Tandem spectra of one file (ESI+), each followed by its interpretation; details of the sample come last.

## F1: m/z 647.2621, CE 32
intense (50-100%): 335.1251 [C19H20NaO4+]
ID: Tentative composition C38H40NaO8+. (p = 0.76). It comes off at 14.3 min.

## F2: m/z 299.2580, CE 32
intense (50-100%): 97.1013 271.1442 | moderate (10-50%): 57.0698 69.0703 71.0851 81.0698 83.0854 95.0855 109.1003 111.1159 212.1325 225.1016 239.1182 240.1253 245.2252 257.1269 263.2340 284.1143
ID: Ion formula C18H35O3+; adduct and structure open. The spectrum may be mixed. It comes off at 14.3 min.

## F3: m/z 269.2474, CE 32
intense (50-100%): 69.0700 [C5H9+] 109.1012 [C8H13+ (C9H20O2 lost)] 123.1171 [C9H15+ (C8H18O2 lost)] | moderate (10-50%): 81.0701 [C6H9+ (C11H24O2 lost)] 83.0859 [C6H11+ (C11H22O2 lost)] 95.0856 [C7H11+ (C10H22O2 lost)] 97.1020 [C7H13+ (C10H20O2 lost)] 107.0862 [C8H11+ (C9H22O2 lost)] 111.1176 [C8H15+ (C9H18O2 lost)] 121.1016 [C9H13+ (C8H20O2 lost)] 127.1128 [C8H15O+ (C9H18O lost)] 135.1176 [C10H15+ (C7H18O2 lost)] 137.1330 [C10H17+ (C7H16O2 lost)] 149.1322 163.1494 191.1810 210.9356 233.2293
ID: C17H33O2+; most likely C17H32O2 as [M+H]+. No structure assigned. (p = 0.83) The spectrum may be mixed. It comes off at 14.4 min.
Candidates for C17H32O2 [M+H]+, with the chance of each: CC(O)CC1C(C)(O)CCC2C(C)(C)CCCC21C: 0.16; something else: 0.84

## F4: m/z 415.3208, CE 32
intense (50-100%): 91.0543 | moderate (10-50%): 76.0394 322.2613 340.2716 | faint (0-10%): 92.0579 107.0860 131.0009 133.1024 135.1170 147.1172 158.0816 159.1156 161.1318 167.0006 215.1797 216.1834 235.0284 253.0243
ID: Small ions: 91.0543 C7H7+, 76.0394 C2H6NO2+. Commonly read as 91.0543 (benzyl or tropylium), though other structures fit. The spectrum may be mixed. It comes off at 14.3 min.

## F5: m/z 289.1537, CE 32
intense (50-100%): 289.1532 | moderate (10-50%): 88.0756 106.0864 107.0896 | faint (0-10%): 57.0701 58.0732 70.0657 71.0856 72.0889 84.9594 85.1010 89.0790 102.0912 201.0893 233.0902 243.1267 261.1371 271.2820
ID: Small ions: 106.0864 C4H12NO2+, 102.0912 C5H12NO+, 88.0756 C4H10NO+, 85.1010 C6H13+, 71.0856 C5H11+, 70.0657 C4H8N+, 57.0701 C4H9+. Commonly read as 70.0657 (proline immonium), though other structures fit. The spectrum may be mixed. It comes off at 14.3 min.

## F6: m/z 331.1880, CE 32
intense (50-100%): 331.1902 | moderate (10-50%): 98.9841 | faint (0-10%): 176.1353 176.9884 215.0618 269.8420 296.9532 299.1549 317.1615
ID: Ion formula C18H28NaO4+; adduct and structure open. A better scan would help confirm this. It comes off at 14.2 min.

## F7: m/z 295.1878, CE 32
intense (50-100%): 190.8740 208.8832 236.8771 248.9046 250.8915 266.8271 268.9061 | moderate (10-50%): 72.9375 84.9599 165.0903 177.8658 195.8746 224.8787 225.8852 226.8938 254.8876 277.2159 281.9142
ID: Likely inorganic or metal-containing ion. (p = 0.80) The spectrum may be mixed. It comes off at 14.3 min.

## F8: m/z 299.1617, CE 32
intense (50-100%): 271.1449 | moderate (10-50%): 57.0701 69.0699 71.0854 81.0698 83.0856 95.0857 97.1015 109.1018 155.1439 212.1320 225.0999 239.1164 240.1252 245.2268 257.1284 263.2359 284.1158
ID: Tentative composition C17H24NaO3+. This ion alone may not settle the call. The spectrum may be mixed. It comes off at 14.3 min.

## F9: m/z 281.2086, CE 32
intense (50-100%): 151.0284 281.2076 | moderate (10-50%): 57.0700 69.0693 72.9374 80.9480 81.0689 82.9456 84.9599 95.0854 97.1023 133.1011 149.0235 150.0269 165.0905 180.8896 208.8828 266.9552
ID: Small ions: 57.0700 C4H9+. The spectrum may be mixed. It comes off at 14.3 min.

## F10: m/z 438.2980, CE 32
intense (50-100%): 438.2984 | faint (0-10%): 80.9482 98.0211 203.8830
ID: Ion formula C23H45KNO4+; adduct and structure open. This ion alone may not settle the call. It comes off at 14.4 min.

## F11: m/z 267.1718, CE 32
intense (50-100%): 98.9843 [H4O4P+ (C12H24 lost)] | moderate (10-50%): 155.0473 [C4H12O4P+ (C8H16 lost)] | faint (0-10%): 80.9480 84.9590 104.9479 106.9640 206.9275 211.1085 220.9562 222.8852 238.9684
ID: C12H28O4P+; most likely C12H27O4P as [M+H]+. No structure assigned. Class: Organic phosphoric acids and derivatives. A better scan would help confirm this. (p = 0.80). It comes off at 14.4 min.
Candidates for C12H27O4P [M+H]+, with the chance of each: Tributyl phosphate, CCCCOP(=O)(OCCCC)OCCCC: 0.31; Triisobutyl phosphate, CC(C)COP(=O)(OCC(C)C)OCC(C)C: 0.04; something else: 0.65

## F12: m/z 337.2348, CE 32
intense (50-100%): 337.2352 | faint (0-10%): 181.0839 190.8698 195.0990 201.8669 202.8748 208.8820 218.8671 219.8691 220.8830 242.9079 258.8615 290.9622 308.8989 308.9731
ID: Ion formula C18H34NaO4+; adduct and structure open. This ion alone may not settle the call. It comes off at 14.3 min.

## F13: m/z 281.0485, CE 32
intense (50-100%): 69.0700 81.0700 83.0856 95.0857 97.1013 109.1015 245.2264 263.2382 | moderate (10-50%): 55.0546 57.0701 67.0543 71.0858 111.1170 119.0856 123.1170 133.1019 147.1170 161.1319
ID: Small ions: 119.0856 C9H11+, 95.0857 C7H11+, 81.0700 C6H9+, 71.0858 C5H11+, 69.0700 C5H9+, 67.0543 C5H7+, 57.0701 C4H9+, 55.0546 C4H7+. The spectrum may be mixed. It comes off at 14.3 min.

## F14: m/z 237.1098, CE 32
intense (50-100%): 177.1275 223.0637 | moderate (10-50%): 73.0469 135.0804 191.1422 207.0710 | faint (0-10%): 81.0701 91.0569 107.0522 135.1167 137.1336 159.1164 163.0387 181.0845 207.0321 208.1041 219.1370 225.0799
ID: Likely siloxane background ion. A better scan would help confirm this. (p = 0.93) The spectrum may be mixed. It comes off at 14.3 min.

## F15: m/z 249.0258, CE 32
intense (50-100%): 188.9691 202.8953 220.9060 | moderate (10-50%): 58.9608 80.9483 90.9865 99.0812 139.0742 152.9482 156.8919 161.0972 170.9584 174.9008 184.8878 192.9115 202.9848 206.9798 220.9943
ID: Likely inorganic or metal-containing ion. (p = 0.80) The spectrum may be mixed. It comes off at 14.4 min.

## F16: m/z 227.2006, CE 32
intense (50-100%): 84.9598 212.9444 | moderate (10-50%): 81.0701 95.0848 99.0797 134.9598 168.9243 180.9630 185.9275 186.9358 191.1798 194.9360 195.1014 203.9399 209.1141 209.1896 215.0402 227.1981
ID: Tentative composition C14H27O2+. This ion alone may not settle the call. Some main peaks are unassigned, so the spectrum may be mixed. The spectrum may be mixed. It comes off at 14.3 min.

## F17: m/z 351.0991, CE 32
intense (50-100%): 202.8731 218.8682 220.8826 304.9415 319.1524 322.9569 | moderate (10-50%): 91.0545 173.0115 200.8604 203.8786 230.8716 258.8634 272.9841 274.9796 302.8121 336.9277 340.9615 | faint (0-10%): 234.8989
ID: Small ions: 91.0545 C7H7+. Commonly read as 91.0545 (benzyl or tropylium), though other structures fit. The spectrum may be mixed. It comes off at 14.3 min.

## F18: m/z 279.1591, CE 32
intense (50-100%): 149.0236 [C8H5O3+ (C8H18O lost)]
ID: [M+H]+ of C16H22O4; a weak lead is Dibutyl phthalate, CCCCOC(=O)c1ccccc1C(=O)OCCCC or something close to it. Class: Benzene and substituted derivatives. (p = 0.52). It comes off at 14.4 min.
Candidates for C16H22O4 [M+H]+, with the chance of each: Dibutyl phthalate, CCCCOC(=O)c1ccccc1C(=O)OCCCC: 0.47; Diisobutyl phthalate, CC(C)COC(=O)c1ccccc1C(=O)OCC(C)C: 0.10; Octyl hydrogen phthalate, CCCCCCCCOC(=O)c1ccccc1C(=O)O: 0.06; Butyl isobutyl phthalate, CCCCOC(=O)c1ccccc1C(=O)OCC(C)C: 0.05; something else: 0.32

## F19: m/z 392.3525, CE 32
intense (50-100%): 333.2784 [C22H37O2+ (C3H9N lost)] 392.3529 [precursor] | moderate (10-50%): 67.0545 [C5H7+] 81.0700 [C6H9+] 93.0701 [C7H9+] 95.0856 [C7H11+] 107.0854 [C8H11+] | faint (0-10%): 55.0545 [C4H7+] 69.0703 [C5H9+] 79.0542 [C6H7+] 83.0859 [C6H11+] 105.0702 [C8H9+] 109.1012 [C8H13+] 119.0859 [C9H11+] 121.1012 [C9H13+] 135.1177 [C10H15+] 149.0244 149.0591 [C9H9O2+]
ID: Probably FA 20:3 ester of choline, C25H46NO2, as [M]+. (p = 0.73). It comes off at 14.4 min.

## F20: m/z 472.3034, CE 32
intense (50-100%): 472.3034 [precursor] | faint (0-10%): 98.0210 [C2H5NNaO2+] 118.0649 [C8H8N+] 397.2706 [C24H38NaO3+ (C2H5NO2 lost)] 454.2909
ID: [M+Na]+ of C26H43NO5; best candidate, uncertain: glycodeoxycholic acid, CC(CCC(=O)NCC(=O)O)C1CCC2C3CCC4CC(O)CCC4(C)C3CC(O)C12C. Class: Steroids and steroid derivatives. (p = 0.51). It comes off at 14.3 min.
Candidates for C26H43NO5 [M+Na]+, with the chance of each: glycodeoxycholic acid, CC(CCC(=O)NCC(=O)O)C1CCC2C3CCC4CC(O)CCC4(C)C3CC(O)C12C: 0.51; CC(CCC(=O)NCC(=O)O)C1CCC2C3C(O)CC4CCCCC4(C)C3CC(O)C12C (in silico): 0.05; Glycohyodeoxycholic acid, CC(CCC(=O)NCC(=O)O)C1CCC2C3CC(O)C4CC(O)CCC4(C)C3CCC12C: 0.04; something else: 0.40

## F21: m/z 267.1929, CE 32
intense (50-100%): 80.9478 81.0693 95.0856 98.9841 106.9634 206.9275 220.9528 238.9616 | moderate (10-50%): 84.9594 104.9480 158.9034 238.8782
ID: Likely inorganic or metal-containing ion. A better scan would help confirm this. (p = 0.78) The spectrum may be mixed. It comes off at 14.2 min.

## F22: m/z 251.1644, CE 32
intense (50-100%): 152.0468 [C8H8O3+•] | moderate (10-50%): 98.9845 163.0756 [C10H11O2+ (C5H12O lost)] 173.0111 | faint (0-10%): 99.0804 105.0340 [C7H5O+ (C8H18O2 lost)] 161.0112 162.1033 177.0918 [C11H13O2+ (C4H10O lost)] 206.9801 210.0890 219.0161
ID: Tentative composition C15H23O3+. (p = 0.52) The spectrum may be mixed. It comes off at 14.3 min.

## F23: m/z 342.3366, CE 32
intense (50-100%): 283.2632 [C18H35O2+ (C3H9N lost)] | moderate (10-50%): 342.3368 [precursor]
ID: [M]+ of C21H44NO2; a weak lead is hexadecanoylcholine, CCCCCCCCCCCCCCCC(=O)OCC[N+](C)(C)C or something close to it. Class: Organonitrogen compounds. (p = 0.52). It comes off at 14.3 min.
Candidates for C21H44NO2 [M]+, with the chance of each: hexadecanoylcholine, CCCCCCCCCCCCCCCC(=O)OCC[N+](C)(C)C: 0.41; something else: 0.59

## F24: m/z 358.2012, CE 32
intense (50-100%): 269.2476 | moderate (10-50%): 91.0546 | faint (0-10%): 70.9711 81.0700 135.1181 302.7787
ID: Small ions: 91.0546 C7H7+, 81.0700 C6H9+. It comes off at 14.3 min.

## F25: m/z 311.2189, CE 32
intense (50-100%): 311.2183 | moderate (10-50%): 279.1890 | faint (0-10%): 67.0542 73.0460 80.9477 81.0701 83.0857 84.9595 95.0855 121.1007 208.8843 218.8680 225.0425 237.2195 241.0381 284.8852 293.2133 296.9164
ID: C16H32NaO4+; most likely C16H32O4 as [M+Na]+. No structure assigned. It comes off at 14.3 min.

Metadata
Source: Homo sapiens
Acquired on: Thermo Q Exactive HF-X Orbitrap
Study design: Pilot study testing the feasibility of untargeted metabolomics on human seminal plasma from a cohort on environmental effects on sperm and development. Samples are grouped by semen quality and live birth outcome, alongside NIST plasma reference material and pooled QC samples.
Material: NIST SRM 1950 blood plasma
Run type: standard
Sample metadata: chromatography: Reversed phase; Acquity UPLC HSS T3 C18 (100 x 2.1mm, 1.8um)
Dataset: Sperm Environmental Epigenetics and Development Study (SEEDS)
